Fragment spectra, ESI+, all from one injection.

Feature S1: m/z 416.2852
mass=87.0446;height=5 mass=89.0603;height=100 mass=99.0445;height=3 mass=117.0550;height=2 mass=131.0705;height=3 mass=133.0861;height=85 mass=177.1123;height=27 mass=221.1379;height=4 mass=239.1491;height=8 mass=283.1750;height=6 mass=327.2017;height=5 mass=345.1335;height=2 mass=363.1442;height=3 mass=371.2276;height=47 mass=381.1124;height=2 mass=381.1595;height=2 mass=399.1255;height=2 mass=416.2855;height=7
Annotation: Ion C18H42NO9+, likely [M+NH4]+ of C18H38O9; structure open. Class: Organooxygen compounds. Estimated probability 0.83. It comes off at 3.5 min.
Peaks:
  87.0446 C4H7O2+
  89.0603 C4H9O2+
  177.1123 C8H17O4+
  239.1491 C10H23O6+
  283.1750 C12H27O7+
  327.2017 C14H31O8+ (C4H11NO lost)
  371.2276 C16H35O9+ (C2H7N lost)
  416.2855 precursor
Chance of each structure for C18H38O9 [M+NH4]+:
  3,6,9,12,15,18,21,24-octaoxahexacosan-1-ol, CCOCCOCCOCCOCCOCCOCCOCCOCCO, p=0.41
  other, p=0.59

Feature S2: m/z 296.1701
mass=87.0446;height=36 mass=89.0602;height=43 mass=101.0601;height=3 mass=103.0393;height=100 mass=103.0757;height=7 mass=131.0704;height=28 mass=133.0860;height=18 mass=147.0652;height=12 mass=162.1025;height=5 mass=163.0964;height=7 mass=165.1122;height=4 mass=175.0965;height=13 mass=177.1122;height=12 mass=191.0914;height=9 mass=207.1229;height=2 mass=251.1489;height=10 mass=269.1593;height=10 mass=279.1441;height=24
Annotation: Tentatively 1,4,7,10,13,16-hexaoxacyclooctadecan-2-one, O=C1COCCOCCOCCOCCOCCO1 (C12H22O7, [M+NH4]+). Estimated probability 0.66. It comes off at 3.5 min.
Peaks:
  87.0446 C4H7O2+
  89.0602 C4H9O2+
  103.0393 C4H7O3+
  103.0757 C5H11O2+
  131.0704 C6H11O3+
  147.0652 C6H11O4+
  163.0964 C7H15O4+
  175.0965 C8H15O4+
  177.1122 C8H17O4+
  191.0914 C8H15O5+
  251.1489 C11H23O6+ (CH3NO lost)
  269.1593 C11H25O7+ (HCN lost)
  279.1441 C12H23O7+ (NH3 lost)
Chance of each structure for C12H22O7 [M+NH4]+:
  1,4,7,10,13,16-hexaoxacyclooctadecan-2-one, O=C1COCCOCCOCCOCCOCCO1, p=0.66
  other, p=0.34

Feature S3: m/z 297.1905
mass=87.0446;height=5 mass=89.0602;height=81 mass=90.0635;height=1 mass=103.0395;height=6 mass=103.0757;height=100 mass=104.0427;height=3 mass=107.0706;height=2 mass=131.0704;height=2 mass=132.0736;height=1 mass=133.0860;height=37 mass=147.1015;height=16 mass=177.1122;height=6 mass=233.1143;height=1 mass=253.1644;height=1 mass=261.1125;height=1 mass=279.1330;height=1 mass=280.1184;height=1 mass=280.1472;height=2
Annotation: Likely hexaethylene glycol monomethyl ether, COCCOCCOCCOCCOCCOCCO (C13H28O7, [M+H]+). Class: Organooxygen compounds. Estimated probability 0.76. It comes off at 3.6 min.
Peaks:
  87.0446 C4H7O2+
  89.0602 C4H9O2+
  103.0395 C4H7O3+
  103.0757 C5H11O2+ (*CCOCCOC)
  147.1015 C7H15O3+ (*CCOCCOCCOC)
  177.1122 C8H17O4+
Chance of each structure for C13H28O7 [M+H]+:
  hexaethylene glycol monomethyl ether, COCCOCCOCCOCCOCCOCCO, p=0.76
  other, p=0.24

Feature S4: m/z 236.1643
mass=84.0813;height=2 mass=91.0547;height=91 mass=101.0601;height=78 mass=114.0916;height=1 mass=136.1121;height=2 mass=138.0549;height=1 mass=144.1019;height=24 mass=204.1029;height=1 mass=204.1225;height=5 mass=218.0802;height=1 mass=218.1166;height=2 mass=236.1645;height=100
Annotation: The ion is C14H22NO2+. Estimated probability 0.99. It comes off at 3.6 min.
Peaks:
  91.0547 C7H7+
  101.0601 C5H9O2+
  144.1019 C7H14NO2+ (C7H8 lost)
  236.1645 precursor
Chance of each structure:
  benzyl-(4-methoxy-4-oxobutyl)-dimethylazanium, COC(=O)CCC[N+](C)(C)Cc1ccccc1 as [M]+, p=0.24
  5-(1-phenylpropan-2-ylamino)pentanoic acid, CC(Cc1ccccc1)NCCCCC(=O)O as [M+H]+, p=0.05
  other, p=0.71

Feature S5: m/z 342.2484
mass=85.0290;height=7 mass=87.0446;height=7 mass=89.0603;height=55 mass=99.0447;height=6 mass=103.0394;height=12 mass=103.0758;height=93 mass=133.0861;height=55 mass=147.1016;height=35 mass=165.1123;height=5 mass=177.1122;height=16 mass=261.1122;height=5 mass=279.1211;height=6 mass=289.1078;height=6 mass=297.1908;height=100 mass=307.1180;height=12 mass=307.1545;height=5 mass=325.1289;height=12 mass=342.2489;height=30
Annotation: Likely magnesium adduct ion: MgC17H36NO4+. Estimated probability 0.56. It comes off at 3.6 min.

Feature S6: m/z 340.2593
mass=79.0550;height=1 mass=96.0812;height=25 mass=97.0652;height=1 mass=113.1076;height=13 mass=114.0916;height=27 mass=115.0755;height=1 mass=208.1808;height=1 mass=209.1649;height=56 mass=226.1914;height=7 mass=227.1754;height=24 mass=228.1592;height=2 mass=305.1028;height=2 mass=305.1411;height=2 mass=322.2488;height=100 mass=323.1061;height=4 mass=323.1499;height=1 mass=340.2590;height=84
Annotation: Likely O=C1CCCCCNC(=O)CCCCCNC(=O)CCCCCN1 (C18H33N3O3, [M+H]+). Class: Lactams. Estimated probability 0.75. It comes off at 3.7 min.
Peaks:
  96.0812 C6H10N+
  113.1076 C6H13N2+
  114.0916 C6H12NO+
  209.1649 C12H21N2O+
  226.1914 C12H24N3O+
  227.1754 C12H23N2O2+
  322.2488 C18H32N3O2+ (H2O lost)
  340.2590 precursor
Chance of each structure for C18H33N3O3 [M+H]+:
  O=C1CCCCCNC(=O)CCCCCNC(=O)CCCCCN1, p=0.75
  other, p=0.25

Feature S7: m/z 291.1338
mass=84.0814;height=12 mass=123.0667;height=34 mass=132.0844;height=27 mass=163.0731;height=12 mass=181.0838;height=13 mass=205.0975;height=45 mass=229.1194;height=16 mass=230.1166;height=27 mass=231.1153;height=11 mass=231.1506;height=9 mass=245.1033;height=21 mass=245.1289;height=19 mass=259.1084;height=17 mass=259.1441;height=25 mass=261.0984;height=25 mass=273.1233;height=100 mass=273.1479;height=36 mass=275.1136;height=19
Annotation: Neutral losses: H2O to 273.1233, CH4O to 259.1084, CH2O2 to 245.1289. Low-mass fragments fit 123.0667 C5H7N4+. Formula: undetermined. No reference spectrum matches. It comes off at 3.7 min.

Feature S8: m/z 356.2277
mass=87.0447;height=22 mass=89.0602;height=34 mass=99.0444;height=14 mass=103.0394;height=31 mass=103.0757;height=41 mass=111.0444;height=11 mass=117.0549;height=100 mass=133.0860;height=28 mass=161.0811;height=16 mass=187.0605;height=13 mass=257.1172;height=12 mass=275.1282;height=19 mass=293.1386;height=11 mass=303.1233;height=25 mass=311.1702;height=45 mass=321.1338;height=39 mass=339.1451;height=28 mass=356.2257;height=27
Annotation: Ion C15H34NO8+, likely [M+NH4]+ of C15H30O8; structure open. Estimated probability 0.80. It comes off at 3.8 min.
Peaks:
  87.0447 C4H7O2+
  89.0602 C4H9O2+
  99.0444 C5H7O2+
  103.0394 C4H7O3+
  103.0757 C5H11O2+
  111.0444 C6H7O2+
  117.0549 C5H9O3+
  161.0811 C7H13O4+
  187.0605 C8H11O5+
  311.1702 C13H27O8+ (C2H7N lost)
  356.2257 precursor
Chance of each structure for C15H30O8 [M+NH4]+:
  COCCOCCOCCOCCOCCOCCC(=O)OC, p=0.29
  other, p=0.71

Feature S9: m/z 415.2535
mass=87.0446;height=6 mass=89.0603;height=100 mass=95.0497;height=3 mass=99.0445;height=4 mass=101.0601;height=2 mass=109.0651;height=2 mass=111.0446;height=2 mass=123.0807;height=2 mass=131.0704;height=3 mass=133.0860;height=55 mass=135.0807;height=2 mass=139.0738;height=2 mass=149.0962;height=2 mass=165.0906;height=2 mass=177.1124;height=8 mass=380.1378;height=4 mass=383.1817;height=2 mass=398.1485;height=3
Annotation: Likely Nonaethylene glycol, OCCOCCOCCOCCOCCOCCOCCOCCOCCO (C18H38O10, [M+H]+). Class: Organooxygen compounds. Estimated probability 0.88. It comes off at 3.8 min.
Peaks:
  87.0446 C4H7O2+
  89.0603 C4H9O2+ (*CCOCCO)
  99.0445 C5H7O2+
  177.1124 C8H17O4+ (*CCOCCOCCOCCO)
Chance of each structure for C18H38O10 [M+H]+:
  Nonaethylene glycol, OCCOCCOCCOCCOCCOCCOCCOCCOCCO, p=0.88
  other, p=0.12

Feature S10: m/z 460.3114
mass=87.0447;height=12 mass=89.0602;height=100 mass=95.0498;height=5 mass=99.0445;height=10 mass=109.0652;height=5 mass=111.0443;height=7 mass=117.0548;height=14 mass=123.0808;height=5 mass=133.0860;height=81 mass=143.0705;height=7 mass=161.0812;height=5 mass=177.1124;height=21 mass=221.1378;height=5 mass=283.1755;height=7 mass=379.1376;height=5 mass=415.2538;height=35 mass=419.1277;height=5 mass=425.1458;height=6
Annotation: Ion C20H46NO10+, likely [M+NH4]+ of C20H42O10; structure open. Class: Organooxygen compounds. Estimated probability 0.90. It comes off at 3.8 min.
Peaks:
  87.0447 C4H7O2+
  89.0602 C4H9O2+
  95.0498 C6H7O+
  99.0445 C5H7O2+
  109.0652 C7H9O+
  111.0443 C6H7O2+
  117.0548 C5H9O3+
  123.0808 C8H11O+
  143.0705 C7H11O3+
  161.0812 C7H13O4+
  177.1124 C8H17O4+
  221.1378 C10H21O5+
  283.1755 C12H27O7+
  415.2538 C18H39O10+ (C2H7N lost)

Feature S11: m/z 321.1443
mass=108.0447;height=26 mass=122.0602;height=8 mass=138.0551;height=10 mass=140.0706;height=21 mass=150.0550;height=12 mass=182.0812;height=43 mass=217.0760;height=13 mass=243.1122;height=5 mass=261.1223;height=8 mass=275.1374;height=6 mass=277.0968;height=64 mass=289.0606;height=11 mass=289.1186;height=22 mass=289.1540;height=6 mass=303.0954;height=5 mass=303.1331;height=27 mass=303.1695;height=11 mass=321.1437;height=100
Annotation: The ion is C16H21N2O5+. A better scan would help confirm this. Estimated probability 0.95. It comes off at 3.8 min.
Peaks:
  108.0447 C6H6NO+
  122.0602 C7H8NO+
  138.0551 C7H8NO2+
  140.0706 C7H10NO2+
  150.0550 C8H8NO2+
  182.0812 C9H12NO3+
  217.0760 C15H9N2+
  243.1122 C14H15N2O2+ (C2H6O3 lost)
  289.1186 C15H17N2O4+ (CH4O lost)
  303.1331 C16H19N2O4+ (H2O lost)
  321.1437 precursor

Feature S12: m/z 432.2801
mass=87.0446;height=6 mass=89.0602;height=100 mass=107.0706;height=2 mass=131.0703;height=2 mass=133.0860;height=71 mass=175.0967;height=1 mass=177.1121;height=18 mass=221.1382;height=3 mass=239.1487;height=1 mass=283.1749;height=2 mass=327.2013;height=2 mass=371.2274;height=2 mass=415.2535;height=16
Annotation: Likely Nonaethylene glycol, OCCOCCOCCOCCOCCOCCOCCOCCOCCO (C18H38O10, [M+NH4]+). Class: Organooxygen compounds. Estimated probability 0.88. It comes off at 3.9 min.
Peaks:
  87.0446 C4H7O2+
  89.0602 C4H9O2+ (*CCOCCO)
  177.1121 C8H17O4+ (*CCOCCOCCOCCO)
  415.2535 C18H39O10+ (NH3 lost)
Chance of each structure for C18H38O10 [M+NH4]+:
  Nonaethylene glycol, OCCOCCOCCOCCOCCOCCOCCOCCOCCO, p=0.88
  other, p=0.12

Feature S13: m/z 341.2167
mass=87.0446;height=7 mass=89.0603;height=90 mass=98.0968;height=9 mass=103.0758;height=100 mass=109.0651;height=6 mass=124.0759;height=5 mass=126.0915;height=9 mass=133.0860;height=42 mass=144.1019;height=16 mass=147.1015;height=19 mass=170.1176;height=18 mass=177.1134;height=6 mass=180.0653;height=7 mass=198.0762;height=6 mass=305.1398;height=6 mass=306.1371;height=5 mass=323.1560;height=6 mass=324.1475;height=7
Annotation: Tentatively COCCOCCOCCOCCOCCOCCOCCO (C15H32O8, [M+H]+). Class: Organooxygen compounds. Estimated probability 0.63. It comes off at 3.9 min.
Peaks:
  87.0446 C4H7O2+
  89.0603 C4H9O2+
  103.0758 C5H11O2+
  109.0651 C7H9O+
  147.1015 C7H15O3+
Chance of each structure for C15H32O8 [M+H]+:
  COCCOCCOCCOCCOCCOCCOCCO, p=0.63
  other, p=0.37

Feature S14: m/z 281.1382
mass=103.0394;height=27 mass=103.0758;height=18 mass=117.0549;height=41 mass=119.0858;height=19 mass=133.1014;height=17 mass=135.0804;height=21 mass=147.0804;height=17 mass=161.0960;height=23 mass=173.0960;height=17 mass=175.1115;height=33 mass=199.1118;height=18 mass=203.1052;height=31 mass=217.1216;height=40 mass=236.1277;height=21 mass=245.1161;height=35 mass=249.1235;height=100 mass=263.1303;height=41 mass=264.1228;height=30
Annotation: Ion C15H21O5+, likely [M+H]+ of C15H20O5; structure open. Estimated probability 0.92. It comes off at 3.9 min.
Peaks:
  103.0394 C4H7O3+
  103.0758 C5H11O2+
  117.0549 C5H9O3+
  119.0858 C9H11+
  135.0804 C9H11O+
  147.0804 C10H11O+
  161.0960 C11H13O+
  173.0960 C12H13O+
  175.1115 C12H15O+
  199.1118 C14H15O+ (CH6O4 lost)
  217.1216 C14H17O2+ (CH2O2 + H2O lost)

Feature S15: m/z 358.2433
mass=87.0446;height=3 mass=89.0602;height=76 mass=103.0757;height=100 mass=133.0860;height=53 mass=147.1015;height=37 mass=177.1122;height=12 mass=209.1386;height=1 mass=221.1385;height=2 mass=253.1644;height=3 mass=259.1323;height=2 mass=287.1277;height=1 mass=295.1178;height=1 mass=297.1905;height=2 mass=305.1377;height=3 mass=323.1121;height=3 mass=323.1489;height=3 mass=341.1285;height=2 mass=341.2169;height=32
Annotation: Likely COCCOCCOCCOCCOCCOCCOCCO (C15H32O8, [M+NH4]+). Class: Organooxygen compounds. Estimated probability 0.76. It comes off at 4.0 min.
Peaks:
  89.0602 C4H9O2+
  103.0757 C5H11O2+ (*CCOCCOC)
  147.1015 C7H15O3+ (*CCOCCOCCOC)
  177.1122 C8H17O4+
  341.2169 C15H33O8+ (NH3 lost)
Chance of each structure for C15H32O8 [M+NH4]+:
  COCCOCCOCCOCCOCCOCCOCCO, p=0.76
  other, p=0.24

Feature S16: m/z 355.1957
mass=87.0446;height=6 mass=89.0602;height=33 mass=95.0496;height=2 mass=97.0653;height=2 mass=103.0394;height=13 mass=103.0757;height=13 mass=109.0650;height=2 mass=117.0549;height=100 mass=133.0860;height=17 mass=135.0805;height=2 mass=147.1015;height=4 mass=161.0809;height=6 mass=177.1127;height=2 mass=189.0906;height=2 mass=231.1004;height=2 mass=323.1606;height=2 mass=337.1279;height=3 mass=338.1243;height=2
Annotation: Tentatively COC(=O)COCCOCCOCCOCCOCCOCCO (C15H30O9, [M+H]+). Estimated probability 0.59. It comes off at 4.0 min.
Peaks:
  87.0446 C4H7O2+
  89.0602 C4H9O2+
  103.0394 C4H7O3+
  103.0757 C5H11O2+
  117.0549 C5H9O3+
  147.1015 C7H15O3+
  161.0809 C7H13O4+
Chance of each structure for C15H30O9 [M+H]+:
  COC(=O)COCCOCCOCCOCCOCCOCCO, p=0.59
  other, p=0.41

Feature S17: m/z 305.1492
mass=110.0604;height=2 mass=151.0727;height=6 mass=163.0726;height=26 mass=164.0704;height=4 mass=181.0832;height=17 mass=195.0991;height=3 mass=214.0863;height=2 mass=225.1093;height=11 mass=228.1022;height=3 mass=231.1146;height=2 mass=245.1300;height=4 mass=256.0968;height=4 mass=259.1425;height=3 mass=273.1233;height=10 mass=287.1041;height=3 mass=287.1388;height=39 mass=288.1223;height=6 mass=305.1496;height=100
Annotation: The ion is C16H21N2O4+. A better scan would help confirm this. It comes off at 4.0 min.

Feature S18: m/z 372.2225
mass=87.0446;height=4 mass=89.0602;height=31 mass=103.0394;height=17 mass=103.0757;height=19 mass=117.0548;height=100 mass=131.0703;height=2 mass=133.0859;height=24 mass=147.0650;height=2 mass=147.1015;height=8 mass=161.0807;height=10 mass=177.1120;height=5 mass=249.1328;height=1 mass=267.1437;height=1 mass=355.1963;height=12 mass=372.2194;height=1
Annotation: Likely COC(=O)COCCOCCOCCOCCOCCOCCO (C15H30O9, [M+NH4]+). Class: Carboxylic acids and derivatives. Estimated probability 0.73. It comes off at 4.1 min.
Peaks:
  87.0446 C4H7O2+
  89.0602 C4H9O2+ (*CCOCCO)
  103.0394 C4H7O3+
  103.0757 C5H11O2+
  117.0548 C5H9O3+
  147.1015 C7H15O3+
  161.0807 C7H13O4+
  177.1120 C8H17O4+ (*CCOCCOCCOCCO)
  355.1963 C15H31O9+ (NH3 lost)
  372.2194 precursor
Chance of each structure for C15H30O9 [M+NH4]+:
  COC(=O)COCCOCCOCCOCCOCCOCCO, p=0.73
  O=C(O)CCOCCOCCOCCOCCOCCOCCO, p=0.05
  other, p=0.22

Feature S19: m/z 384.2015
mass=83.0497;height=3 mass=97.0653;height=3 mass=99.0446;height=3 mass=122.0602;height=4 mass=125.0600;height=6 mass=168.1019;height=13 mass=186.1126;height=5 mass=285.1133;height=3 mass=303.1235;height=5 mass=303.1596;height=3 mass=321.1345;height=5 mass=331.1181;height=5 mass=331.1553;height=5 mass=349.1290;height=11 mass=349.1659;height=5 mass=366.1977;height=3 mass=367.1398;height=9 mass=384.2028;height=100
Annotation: Tentative composition C19H30NO7+. Estimated probability 0.79. It comes off at 4.1 min.
Peaks:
  83.0497 C5H7O+
  97.0653 C6H9O+
  99.0446 C5H7O2+
  125.0600 C7H9O2+
  168.1019 C9H14NO2+
  186.1126 C9H16NO3+
  303.1235 C17H19O5+ (C2H11NO2 lost)
  303.1596 C18H23O4+ (CH7NO3 lost)
  384.2028 precursor

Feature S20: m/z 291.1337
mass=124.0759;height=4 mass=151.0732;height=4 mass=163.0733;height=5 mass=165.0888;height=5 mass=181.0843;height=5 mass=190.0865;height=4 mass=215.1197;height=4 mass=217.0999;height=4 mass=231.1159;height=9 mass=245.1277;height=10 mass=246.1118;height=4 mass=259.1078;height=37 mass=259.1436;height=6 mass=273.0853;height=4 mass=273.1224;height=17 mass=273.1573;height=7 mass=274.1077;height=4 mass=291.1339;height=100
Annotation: Ion C15H19N2O4+, likely [M+H]+ of C15H18N2O4; structure open. It comes off at 4.1 min.

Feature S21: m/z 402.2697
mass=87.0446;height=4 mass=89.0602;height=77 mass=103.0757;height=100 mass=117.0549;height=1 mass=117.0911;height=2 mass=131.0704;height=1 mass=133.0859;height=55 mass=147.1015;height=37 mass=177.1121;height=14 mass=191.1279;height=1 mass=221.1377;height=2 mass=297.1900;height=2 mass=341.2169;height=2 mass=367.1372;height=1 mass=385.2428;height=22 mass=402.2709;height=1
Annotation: Likely COCCOCCOCCOCCOCCOCCOCCOCCO (C17H36O9, [M+NH4]+). Class: Organooxygen compounds. Estimated probability 0.77. It comes off at 4.2 min.
Peaks:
  87.0446 C4H7O2+
  89.0602 C4H9O2+
  103.0757 C5H11O2+ (*CCOCCOC)
  147.1015 C7H15O3+ (*CCOCCOCCOC)
  177.1121 C8H17O4+
  385.2428 C17H37O9+ (NH3 lost)
  402.2709 precursor
Chance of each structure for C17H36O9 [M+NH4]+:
  COCCOCCOCCOCCOCCOCCOCCOCCO, p=0.77
  other, p=0.23

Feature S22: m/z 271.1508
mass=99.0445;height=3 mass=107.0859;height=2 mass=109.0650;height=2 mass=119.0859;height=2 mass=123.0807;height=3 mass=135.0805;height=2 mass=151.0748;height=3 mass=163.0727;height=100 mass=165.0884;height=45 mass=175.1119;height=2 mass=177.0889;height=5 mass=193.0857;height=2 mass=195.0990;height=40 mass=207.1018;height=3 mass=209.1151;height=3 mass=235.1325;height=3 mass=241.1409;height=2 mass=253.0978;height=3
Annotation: Tentative composition C10H19N6O3+. This ion alone may not settle the call. It comes off at 4.2 min.

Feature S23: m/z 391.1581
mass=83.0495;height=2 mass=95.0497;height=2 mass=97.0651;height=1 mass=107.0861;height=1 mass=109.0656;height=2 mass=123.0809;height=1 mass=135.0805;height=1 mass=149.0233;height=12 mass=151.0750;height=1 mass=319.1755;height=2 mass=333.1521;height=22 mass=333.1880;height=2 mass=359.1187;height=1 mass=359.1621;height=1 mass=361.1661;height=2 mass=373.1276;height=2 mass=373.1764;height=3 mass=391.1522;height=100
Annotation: Low-mass fragments fit 135.0805 C9H11O+, 123.0809 C8H11O+, 97.0651 C6H9O+, 83.0495 C5H7O+. Candidate ion formulas, none certain: C15H28NaO10+ (57% of fragment height). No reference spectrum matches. It comes off at 4.3 min.

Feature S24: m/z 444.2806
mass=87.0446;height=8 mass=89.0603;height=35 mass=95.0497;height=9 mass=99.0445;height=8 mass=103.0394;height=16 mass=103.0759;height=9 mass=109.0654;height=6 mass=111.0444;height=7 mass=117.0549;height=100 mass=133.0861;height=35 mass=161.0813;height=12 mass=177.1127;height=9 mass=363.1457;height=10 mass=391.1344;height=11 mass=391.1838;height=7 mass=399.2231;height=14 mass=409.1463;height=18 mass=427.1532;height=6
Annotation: Ion C19H42NO10+, likely [M+NH4]+ of C19H38O10; structure open. Class: Carboxylic acids and derivatives. A better scan would help confirm this. Estimated probability 0.89. It comes off at 4.3 min.
Peaks:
  87.0446 C4H7O2+
  89.0603 C4H9O2+
  95.0497 C6H7O+
  99.0445 C5H7O2+
  103.0394 C4H7O3+
  103.0759 C5H11O2+
  109.0654 C7H9O+
  111.0444 C6H7O2+
  117.0549 C5H9O3+
  161.0813 C7H13O4+
  177.1127 C8H17O4+
  399.2231 C17H35O10+ (C2H7N lost)
Chance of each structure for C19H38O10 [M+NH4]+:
  CCOC(=O)CCOCCOCCOCCOCCOCCOCCOCCO, p=0.29
  CCOCCOCCOCCOCCOCCOCCOCCOCC(=O)OC, p=0.18
  other, p=0.53

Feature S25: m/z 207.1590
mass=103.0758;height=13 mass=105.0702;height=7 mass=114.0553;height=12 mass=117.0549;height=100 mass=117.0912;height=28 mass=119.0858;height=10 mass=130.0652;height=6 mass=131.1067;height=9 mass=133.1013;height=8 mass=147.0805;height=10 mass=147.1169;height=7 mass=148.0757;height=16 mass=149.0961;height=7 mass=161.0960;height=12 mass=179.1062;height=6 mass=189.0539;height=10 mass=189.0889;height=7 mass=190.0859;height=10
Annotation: Tentative composition C10H23O4+. Much of the strong signal is not assigned to this ion. It comes off at 4.4 min.

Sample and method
Source given for the study: environmental samples
Instrument: Q Exactive
Preparation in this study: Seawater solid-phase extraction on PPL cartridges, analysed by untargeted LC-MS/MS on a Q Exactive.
Extract: PPL solid-phase extraction
Material: coastal sea water DOM
Project: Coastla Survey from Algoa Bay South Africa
